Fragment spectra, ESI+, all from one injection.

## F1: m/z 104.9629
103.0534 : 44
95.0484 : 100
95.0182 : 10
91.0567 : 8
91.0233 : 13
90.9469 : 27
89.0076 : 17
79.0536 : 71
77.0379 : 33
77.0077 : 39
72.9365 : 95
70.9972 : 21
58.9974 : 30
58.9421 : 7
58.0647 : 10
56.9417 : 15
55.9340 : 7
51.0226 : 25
Precursor loses CH4O to 72.9365. Formula: undetermined. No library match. RT = 708 s

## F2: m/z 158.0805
158.0802 : 100 <C7H12NO3+ precursor>
143.0718 : 19
130.0642 : 26
112.0748 : 30 <C6H10NO+ (CH2O2 lost)>
102.0542 : 18 <C4H8NO2+ (C3H4O lost)>
98.0593 : 57 <C5H8NO+ (C2H4O2 lost)>
84.9589 : 73
84.0801 : 13 <C5H10N+ (C2H2O3 lost)>
84.0437 : 24 <C4H6NO+ (C3H6O2 lost)>
83.0484 : 12 <C5H7O+ (C2H5NO2 lost)>
81.0328 : 29 <C5H5O+ (C2H7NO2 lost)>
71.0486 : 14 <C4H7O+ (C3H5NO2 lost)>
70.0646 : 38 <C4H8N+ (C3H4O3 lost)>
68.0490 : 21 <C4H6N+ (C3H6O3 lost)>
58.0647 : 17 <C3H8N+>
56.9643 : 25
56.0491 : 26 <C3H6N+>
55.0537 : 16 <C4H7+>
C7H12NO3+; most likely C7H11NO3 as [M+H]+. No structure assigned. RT = 708 s

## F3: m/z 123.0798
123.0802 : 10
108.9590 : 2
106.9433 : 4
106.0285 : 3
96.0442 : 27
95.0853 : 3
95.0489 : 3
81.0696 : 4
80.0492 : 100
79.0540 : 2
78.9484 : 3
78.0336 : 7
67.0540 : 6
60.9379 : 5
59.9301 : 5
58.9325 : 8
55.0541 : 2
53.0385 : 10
Ion formula probably C8H11O+. This ion alone may not settle the call. Much of the strong signal is not assigned to this ion. RT = 708 s

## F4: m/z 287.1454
287.1456 : 100 <C12H24NaO6+ precursor>
268.9764 : 4
245.0317 : 4
215.1243 : 39 <C9H20NaO4+ (C3H4O2 lost)>
135.1165 : 4 <C10H15+>
119.0853 : 4 <C9H11+>
105.0690 : 5 <C8H9+>
95.0849 : 6 <C7H11+>
85.0279 : 5 <C4H5O2+>
84.9591 : 10
81.0693 : 5 <C6H9+>
Ion formula probably C12H24NaO6+. RT = 709 s.
Ranked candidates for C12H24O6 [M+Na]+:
2-hexoxy-6-(hydroxymethyl)oxane-3,4,5-triol, CCCCCCOC1OC(CO)C(O)C(O)C1O 0.11
2-methyl-6-[2-(2-methylpropoxy)ethoxy]oxane-3,4,5-triol, CC(C)COCCOC1OC(C)C(O)C(O)C1O 0.04
none of these 0.85

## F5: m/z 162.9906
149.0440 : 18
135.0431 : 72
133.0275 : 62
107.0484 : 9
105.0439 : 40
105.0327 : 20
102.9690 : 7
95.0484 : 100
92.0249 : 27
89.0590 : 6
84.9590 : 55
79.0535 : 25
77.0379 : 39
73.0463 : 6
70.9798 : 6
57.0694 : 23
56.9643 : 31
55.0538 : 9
Probably not a sample metabolite as such: calcium adduct ion, CaC3H7O5+. RT = 709 s

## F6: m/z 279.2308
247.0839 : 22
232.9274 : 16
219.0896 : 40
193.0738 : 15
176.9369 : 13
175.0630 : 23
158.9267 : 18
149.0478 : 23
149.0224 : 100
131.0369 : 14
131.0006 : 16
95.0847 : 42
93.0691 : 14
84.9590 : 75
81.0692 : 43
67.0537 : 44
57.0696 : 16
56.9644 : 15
Ion formula probably C18H31O2+. Much of the strong signal is not assigned to this ion. RT = 709 s

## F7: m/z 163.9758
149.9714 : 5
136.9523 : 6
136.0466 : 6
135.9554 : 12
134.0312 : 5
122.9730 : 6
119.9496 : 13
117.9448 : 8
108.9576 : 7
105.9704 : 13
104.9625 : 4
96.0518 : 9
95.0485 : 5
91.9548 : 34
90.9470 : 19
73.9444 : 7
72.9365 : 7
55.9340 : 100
Reads as inorganic or metal-containing ion. RT = 709 s

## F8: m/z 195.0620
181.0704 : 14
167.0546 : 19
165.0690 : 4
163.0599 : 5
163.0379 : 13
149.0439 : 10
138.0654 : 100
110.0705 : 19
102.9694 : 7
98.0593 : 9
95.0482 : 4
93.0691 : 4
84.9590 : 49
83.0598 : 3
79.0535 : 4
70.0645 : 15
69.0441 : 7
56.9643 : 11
Fragments with one fitting formula: 138.0654 C6H8N3O+, 69.0441 C3H5N2+. Formula: undetermined. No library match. RT = 710 s

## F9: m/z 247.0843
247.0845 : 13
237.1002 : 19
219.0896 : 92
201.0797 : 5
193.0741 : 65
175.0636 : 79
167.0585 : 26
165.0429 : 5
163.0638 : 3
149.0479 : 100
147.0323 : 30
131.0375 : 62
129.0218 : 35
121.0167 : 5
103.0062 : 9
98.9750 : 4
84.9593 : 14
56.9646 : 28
Probably not a sample metabolite as such: calcium adduct ion, CaC9H19O5+. RT = 710 s

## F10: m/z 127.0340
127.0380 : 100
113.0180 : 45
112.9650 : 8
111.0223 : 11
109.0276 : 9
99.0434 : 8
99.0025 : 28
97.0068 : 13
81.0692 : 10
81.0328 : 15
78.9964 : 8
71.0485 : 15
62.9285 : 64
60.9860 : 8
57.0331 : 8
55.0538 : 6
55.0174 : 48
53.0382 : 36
Precursor loses C2H4 to 99.0025. Fragments with one fitting formula: 71.0485 C4H7O+, 53.0382 C4H5+. Formula: undetermined. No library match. RT = 710 s

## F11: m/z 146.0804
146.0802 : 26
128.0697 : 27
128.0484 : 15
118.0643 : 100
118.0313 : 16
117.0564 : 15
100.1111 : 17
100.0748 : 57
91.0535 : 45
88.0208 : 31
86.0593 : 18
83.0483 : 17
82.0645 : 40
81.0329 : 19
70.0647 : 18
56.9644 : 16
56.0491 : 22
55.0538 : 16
Ion formula probably C6H12NO3+. RT = 710 s

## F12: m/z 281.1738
281.1734 : 100 <C16H25O4+ precursor>
266.9979 : 11
266.1500 : 8 <C15H22O4+•>
251.1264 : 5 <C14H19O4+ (C2H6 lost)>
224.1027 : 3 <C12H16O4+•>
165.0903 : 2 <C10H13O2+>
133.0636 : 6 <C9H9O+>
109.1005 : 2 <C8H13+>
101.0223 : 6 <C4H5O3+>
95.0846 : 2 <C7H11+>
91.0564 : 4
84.9588 : 14
81.0693 : 2 <C6H9+>
73.0460 : 5
73.0278 : 2 <C3H5O2+>
69.0692 : 3 <C5H9+>
67.0536 : 2 <C5H7+>
57.0693 : 6 <C4H9+>
Ion formula probably C16H25O4+. RT = 710 s

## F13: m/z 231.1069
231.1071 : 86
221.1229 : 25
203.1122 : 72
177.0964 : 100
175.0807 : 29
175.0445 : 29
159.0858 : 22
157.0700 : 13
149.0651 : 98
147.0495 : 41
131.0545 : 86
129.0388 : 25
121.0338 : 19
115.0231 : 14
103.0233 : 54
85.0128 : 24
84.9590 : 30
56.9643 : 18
Precursor loses CO to 203.1122, C4H8 to 175.0445. Formula: undetermined. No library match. RT = 711 s

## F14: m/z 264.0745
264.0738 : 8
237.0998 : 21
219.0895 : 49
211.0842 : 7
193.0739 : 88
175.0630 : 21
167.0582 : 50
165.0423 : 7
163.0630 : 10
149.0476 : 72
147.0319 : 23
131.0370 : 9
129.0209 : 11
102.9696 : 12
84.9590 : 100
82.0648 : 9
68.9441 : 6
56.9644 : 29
Probably not a sample metabolite as such: calcium adduct ion, CaC8H18NO6+. RT = 711 s

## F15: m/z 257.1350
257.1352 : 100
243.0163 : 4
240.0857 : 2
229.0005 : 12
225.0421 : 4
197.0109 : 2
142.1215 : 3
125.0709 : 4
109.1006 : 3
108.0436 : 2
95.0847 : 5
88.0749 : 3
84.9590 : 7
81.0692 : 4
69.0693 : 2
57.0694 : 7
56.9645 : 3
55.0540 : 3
Fragments with one fitting formula: 108.0436 C6H6NO+, 95.0847 C7H11+, 88.0749 C4H10NO+, 81.0692 C6H9+, 69.0693 C5H9+, 57.0694 C4H9+, 55.0540 C4H7+. Formula: undetermined. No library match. RT = 711 s

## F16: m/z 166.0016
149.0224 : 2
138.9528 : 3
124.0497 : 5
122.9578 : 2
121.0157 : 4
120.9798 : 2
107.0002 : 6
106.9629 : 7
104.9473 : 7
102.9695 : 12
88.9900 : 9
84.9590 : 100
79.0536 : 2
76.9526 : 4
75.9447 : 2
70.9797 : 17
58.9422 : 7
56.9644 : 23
Reads as inorganic or metal-containing ion. RT = 712 s

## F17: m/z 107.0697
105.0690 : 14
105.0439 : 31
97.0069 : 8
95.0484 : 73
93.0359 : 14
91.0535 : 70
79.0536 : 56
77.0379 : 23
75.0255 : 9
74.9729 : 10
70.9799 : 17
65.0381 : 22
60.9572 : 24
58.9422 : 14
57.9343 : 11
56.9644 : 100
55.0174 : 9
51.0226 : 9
Ion formula probably C4H11O3+. The call may need more than this one scan. Much of the strong signal is not assigned to this ion. RT = 712 s

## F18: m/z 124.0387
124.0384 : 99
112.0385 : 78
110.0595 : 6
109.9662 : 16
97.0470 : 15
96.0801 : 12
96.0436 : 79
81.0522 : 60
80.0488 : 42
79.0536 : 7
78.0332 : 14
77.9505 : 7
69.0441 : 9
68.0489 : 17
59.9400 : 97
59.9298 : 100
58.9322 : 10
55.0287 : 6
C6H6NO2+; most likely C6H5NO2 as [M+H]+. No structure assigned. RT = 713 s

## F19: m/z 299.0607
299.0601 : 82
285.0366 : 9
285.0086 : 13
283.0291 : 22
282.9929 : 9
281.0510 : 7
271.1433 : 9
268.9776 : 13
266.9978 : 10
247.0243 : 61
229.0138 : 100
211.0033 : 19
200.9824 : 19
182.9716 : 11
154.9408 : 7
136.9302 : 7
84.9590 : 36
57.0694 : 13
Fragments with one fitting formula: 57.0694 C4H9+. Formula: undetermined. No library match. RT = 714 s

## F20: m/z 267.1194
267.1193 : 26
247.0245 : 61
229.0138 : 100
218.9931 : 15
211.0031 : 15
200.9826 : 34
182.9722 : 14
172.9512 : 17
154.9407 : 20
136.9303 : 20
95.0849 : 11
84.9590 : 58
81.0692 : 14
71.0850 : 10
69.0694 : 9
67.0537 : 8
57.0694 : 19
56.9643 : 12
Ion formula C12H20NaO5+; adduct and structure open. This ion alone may not settle the call. Much of the strong signal is not assigned to this ion. RT = 715 s

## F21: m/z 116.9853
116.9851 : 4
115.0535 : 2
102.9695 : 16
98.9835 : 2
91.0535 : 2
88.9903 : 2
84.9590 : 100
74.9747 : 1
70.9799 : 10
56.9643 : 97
Reads as inorganic or metal-containing ion. RT = 715 s

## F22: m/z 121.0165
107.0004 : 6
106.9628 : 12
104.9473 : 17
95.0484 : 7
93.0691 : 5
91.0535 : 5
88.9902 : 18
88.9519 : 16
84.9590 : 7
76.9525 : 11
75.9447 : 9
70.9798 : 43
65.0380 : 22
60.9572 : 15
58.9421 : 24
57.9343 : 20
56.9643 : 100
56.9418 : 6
Reads as inorganic or metal-containing ion. RT = 715 s

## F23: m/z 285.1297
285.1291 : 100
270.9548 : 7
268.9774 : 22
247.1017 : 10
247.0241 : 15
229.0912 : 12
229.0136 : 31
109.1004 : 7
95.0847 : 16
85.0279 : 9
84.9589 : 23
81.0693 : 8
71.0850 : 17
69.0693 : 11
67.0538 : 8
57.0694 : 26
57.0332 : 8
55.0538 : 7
Fragments with one fitting formula: 109.1004 C8H13+, 95.0847 C7H11+, 85.0279 C4H5O2+, 81.0693 C6H9+, 71.0850 C5H11+, 69.0693 C5H9+, 67.0538 C5H7+, 57.0694 C4H9+, 57.0332 C3H5O+, 55.0538 C4H7+. Formula: undetermined. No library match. RT = 715 s

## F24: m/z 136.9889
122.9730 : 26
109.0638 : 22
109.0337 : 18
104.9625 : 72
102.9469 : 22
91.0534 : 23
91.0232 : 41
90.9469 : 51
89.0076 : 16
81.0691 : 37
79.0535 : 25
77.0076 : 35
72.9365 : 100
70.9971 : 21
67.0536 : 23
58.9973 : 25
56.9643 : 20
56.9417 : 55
Probably not a sample metabolite as such: iron adduct ion, FeC2H9O3+. RT = 716 s

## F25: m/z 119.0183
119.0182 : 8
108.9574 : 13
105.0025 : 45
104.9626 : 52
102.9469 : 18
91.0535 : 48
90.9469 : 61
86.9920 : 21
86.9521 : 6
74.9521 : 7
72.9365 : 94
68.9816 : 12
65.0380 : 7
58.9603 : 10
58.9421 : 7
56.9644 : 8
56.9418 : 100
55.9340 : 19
Reads as inorganic or metal-containing ion. RT = 716 s

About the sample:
Organism or sample type: Homo sapiens
Mass spectrometer: Orbitrap Fusion Lumos
This injection: group: suite 1 material B; extract: cold ethanol protein precipitation; material: plasma (NIST RM 8231 suite); method: C18 HSS T3, positive mode
Data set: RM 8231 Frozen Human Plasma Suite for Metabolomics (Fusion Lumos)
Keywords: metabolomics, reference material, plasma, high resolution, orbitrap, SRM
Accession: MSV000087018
